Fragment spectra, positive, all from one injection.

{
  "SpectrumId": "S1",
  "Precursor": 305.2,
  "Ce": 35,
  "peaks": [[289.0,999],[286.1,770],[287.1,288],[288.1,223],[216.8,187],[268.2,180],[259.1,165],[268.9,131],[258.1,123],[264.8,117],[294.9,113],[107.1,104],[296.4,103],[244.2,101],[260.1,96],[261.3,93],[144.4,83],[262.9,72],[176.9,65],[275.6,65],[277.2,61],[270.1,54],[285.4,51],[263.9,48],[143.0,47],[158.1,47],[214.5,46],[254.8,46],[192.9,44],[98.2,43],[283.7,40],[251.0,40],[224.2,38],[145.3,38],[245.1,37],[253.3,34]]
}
Tentative composition C12H26NaO7+. The call may need more than this one scan. Eluted at 1517 s.

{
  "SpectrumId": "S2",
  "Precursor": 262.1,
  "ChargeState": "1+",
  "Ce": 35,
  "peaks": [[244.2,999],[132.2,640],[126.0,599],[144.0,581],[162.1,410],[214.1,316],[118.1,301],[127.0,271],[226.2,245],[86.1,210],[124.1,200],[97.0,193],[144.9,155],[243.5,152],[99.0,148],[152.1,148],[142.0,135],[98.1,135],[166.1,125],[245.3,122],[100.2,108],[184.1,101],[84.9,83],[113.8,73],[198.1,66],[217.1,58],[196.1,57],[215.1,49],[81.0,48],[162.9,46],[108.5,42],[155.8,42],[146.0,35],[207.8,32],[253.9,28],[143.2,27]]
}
Tentative composition C11H20NO6+. The call may need more than this one scan. Eluted at 1386 s.

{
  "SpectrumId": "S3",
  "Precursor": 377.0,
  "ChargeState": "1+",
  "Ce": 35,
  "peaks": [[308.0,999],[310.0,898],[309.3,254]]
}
Tentative composition C15H17Cl3N3O2+. What was isolated is the M+1 isotope of that ion. Eluted at 1040 s.

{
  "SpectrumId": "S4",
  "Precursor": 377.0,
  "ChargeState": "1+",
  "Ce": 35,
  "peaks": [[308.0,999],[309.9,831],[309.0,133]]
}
Tentative composition C15H17Cl3N3O2+. What was isolated is the M+1 isotope of that ion. Eluted at 1015 s.

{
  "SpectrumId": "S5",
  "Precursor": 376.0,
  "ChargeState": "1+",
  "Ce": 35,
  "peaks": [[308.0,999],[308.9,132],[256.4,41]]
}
Tentative composition C15H17Cl3N3O2+. This scan alone may not settle the call. Eluted at 1308 s.

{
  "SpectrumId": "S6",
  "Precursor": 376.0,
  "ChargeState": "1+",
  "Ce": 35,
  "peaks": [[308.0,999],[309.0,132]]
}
Tentative composition C15H17Cl3N3O2+. This scan alone may not settle the call. Eluted at 1240 s.

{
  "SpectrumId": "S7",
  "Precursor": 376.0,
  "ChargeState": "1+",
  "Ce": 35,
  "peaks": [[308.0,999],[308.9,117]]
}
[M+H]+ of C15H16Cl3N3O2: Prochloraz, CCCN(CCOc1c(Cl)cc(Cl)cc1Cl)C(=O)n1ccnc1. This scan alone may not settle the call. (p = 0.91). Eluted at 1378 s.
Possible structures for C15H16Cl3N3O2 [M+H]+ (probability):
0.91 Prochloraz, CCCN(CCOc1c(Cl)cc(Cl)cc1Cl)C(=O)n1ccnc1
0.09 something else

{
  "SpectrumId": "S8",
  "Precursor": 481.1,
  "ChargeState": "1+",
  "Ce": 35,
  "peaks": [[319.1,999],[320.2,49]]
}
Tentative composition C21H21O13+. This scan alone may not settle the call. Eluted at 1851 s.

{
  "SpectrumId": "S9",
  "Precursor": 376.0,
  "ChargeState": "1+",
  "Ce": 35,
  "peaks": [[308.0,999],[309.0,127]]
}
Tentative composition C15H17Cl3N3O2+. This scan alone may not settle the call. Eluted at 1263 s.

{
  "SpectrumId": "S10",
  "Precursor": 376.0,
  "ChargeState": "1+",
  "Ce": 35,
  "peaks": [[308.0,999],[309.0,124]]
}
Tentative composition C15H17Cl3N3O2+. This scan alone may not settle the call. Eluted at 1400 s.

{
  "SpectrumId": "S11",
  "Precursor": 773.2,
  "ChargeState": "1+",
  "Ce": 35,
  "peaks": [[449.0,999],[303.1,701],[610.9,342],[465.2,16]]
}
Composition C33H41O21+; not identified further. This scan alone may not settle the call. Eluted at 1662 s.

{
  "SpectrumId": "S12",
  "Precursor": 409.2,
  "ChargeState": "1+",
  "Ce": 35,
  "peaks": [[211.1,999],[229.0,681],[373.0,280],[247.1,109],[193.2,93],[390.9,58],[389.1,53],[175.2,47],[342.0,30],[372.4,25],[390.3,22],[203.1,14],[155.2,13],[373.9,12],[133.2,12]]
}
Tentative composition C20H33N4O5+. The call may need more than this one scan. Eluted at 1416 s.

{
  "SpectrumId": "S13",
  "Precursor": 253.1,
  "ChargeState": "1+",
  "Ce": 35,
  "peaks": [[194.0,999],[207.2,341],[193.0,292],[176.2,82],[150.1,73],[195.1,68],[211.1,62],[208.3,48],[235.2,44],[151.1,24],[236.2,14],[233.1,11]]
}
Tentative composition C12H17N2O4+. The call may need more than this one scan. Eluted at 998 s.

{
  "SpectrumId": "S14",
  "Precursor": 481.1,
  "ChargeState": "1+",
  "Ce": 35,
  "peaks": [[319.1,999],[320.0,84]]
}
Tentative composition C21H21O13+. This scan alone may not settle the call. Eluted at 1840 s.

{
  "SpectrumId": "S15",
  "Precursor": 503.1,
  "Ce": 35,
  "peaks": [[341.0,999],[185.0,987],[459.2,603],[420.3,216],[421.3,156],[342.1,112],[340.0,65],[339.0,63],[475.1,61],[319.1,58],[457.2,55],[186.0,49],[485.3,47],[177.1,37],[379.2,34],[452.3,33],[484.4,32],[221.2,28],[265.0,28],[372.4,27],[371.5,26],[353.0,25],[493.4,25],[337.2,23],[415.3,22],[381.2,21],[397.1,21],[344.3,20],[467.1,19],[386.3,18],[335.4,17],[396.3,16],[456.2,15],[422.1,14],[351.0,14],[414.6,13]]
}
Tentative composition C21H20NaO13+. This ion alone may not settle the call. Eluted at 1849 s.

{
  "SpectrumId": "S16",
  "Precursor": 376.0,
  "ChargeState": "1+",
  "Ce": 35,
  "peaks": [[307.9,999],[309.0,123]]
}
Tentative composition C15H17Cl3N3O2+. This scan alone may not settle the call. Eluted at 1445 s.

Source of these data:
Study organism: Lotus japonicus
Mass spectrometer: LTQ-FT (Thermo Fisher Scientific)
This injection: ecotype: B-129; organism: Lotus japonicus; tissue: flower
Project: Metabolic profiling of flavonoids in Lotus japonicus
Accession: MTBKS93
